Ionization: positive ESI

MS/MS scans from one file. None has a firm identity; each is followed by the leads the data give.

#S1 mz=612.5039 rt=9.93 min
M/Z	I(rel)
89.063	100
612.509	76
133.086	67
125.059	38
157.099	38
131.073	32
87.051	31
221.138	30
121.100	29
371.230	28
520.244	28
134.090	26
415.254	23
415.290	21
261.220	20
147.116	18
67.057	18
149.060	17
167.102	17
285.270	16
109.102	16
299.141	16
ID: Fragments with one fitting formula: 109.102 C8H13+. No confident formula. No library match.

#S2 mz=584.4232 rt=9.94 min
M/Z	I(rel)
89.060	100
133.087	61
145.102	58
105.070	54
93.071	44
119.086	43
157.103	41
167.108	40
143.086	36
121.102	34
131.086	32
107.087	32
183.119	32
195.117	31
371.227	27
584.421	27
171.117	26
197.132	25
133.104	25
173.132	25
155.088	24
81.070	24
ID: Fragments with one fitting formula: 145.102 C11H13+, 143.086 C11H11+, 133.087 C6H13O3+, 131.086 C10H11+, 121.102 C9H13+, 107.087 C8H11+, 93.071 C7H9+, 89.060 C4H9O2+, 81.070 C6H9+. Commonly read as 133.087 (polyethylene glycol unit), 89.060 (polyethylene glycol unit), though other structures fit. No confident formula. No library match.

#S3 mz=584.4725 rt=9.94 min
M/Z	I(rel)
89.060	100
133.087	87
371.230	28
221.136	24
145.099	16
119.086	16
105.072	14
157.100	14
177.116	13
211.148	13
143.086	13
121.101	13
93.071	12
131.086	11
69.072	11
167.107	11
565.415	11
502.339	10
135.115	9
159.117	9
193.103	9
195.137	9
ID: Tentative composition C30H66NO9+.
Candidates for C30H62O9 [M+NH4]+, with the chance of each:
CCCCCCCCCCCCCCOCCOCCOCCOCCOCCOCCOCCOCCO 0.38
not listed 0.62
Peak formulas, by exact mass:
m/z 89.060 C4H9O2+
m/z 93.071 C7H9+
m/z 119.086 C9H11+
m/z 121.101 C9H13+
m/z 131.086 C10H11+
m/z 133.087 C6H13O3+
m/z 143.086 C11H11+
m/z 159.117 C12H15+
m/z 167.107 C10H15O2+
m/z 177.116 C11H15NO+•
m/z 193.103 C15H13+
m/z 211.148 C16H19+
m/z 371.230 C16H35O9+

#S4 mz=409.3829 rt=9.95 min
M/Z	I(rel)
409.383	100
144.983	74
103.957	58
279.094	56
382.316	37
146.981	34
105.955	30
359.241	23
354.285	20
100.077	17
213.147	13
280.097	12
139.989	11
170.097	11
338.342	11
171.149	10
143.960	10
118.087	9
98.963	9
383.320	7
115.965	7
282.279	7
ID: Ion formula C30H49+; adduct and structure open. This scan alone may not settle the call. Much of the strong signal is not assigned to this ion.

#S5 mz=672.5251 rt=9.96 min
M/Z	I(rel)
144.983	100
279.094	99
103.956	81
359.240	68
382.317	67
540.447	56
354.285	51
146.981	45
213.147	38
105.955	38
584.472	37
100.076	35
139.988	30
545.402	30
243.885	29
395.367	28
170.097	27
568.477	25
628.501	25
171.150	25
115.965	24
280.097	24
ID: Ion formula C34H74NO11+; adduct and structure open. This scan alone may not settle the call.

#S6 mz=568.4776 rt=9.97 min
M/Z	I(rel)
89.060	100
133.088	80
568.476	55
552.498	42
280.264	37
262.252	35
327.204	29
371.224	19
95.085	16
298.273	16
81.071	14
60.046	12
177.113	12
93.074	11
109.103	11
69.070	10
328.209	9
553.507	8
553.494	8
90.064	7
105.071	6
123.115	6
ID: Fragments with one fitting formula: 105.071 C8H9+, 89.060 C4H9O2+, 81.071 C6H9+, 69.070 C5H9+, 60.046 C2H6NO+. Commonly read as 89.060 (polyethylene glycol unit), though other structures fit. No confident formula. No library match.

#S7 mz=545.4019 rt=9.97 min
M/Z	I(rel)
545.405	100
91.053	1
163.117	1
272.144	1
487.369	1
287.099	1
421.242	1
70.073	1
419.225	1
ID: Ion formula C28H58NaO8+; adduct and structure open. This ion alone may not settle the call.

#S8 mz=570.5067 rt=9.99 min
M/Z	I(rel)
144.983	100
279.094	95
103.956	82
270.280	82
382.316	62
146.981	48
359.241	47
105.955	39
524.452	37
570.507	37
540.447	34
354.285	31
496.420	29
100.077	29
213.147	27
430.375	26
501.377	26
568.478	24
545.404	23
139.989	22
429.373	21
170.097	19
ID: Fragments with one fitting formula: 170.097 C12H12N+. No confident formula. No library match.

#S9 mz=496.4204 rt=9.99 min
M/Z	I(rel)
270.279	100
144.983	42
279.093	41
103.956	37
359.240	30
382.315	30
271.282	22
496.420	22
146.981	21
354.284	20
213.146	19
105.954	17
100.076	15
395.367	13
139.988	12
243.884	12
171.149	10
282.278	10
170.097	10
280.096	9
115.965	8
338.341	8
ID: Tentative composition C26H58NO7+. This scan alone may not settle the call. Much of the strong signal is not assigned to this ion.

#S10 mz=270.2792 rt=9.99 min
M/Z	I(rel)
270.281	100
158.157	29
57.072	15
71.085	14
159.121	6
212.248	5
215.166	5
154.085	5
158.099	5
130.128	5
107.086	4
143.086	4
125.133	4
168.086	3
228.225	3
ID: Fragments with one fitting formula: 125.133 C9H17+, 71.085 C5H11+. No confident formula. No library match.
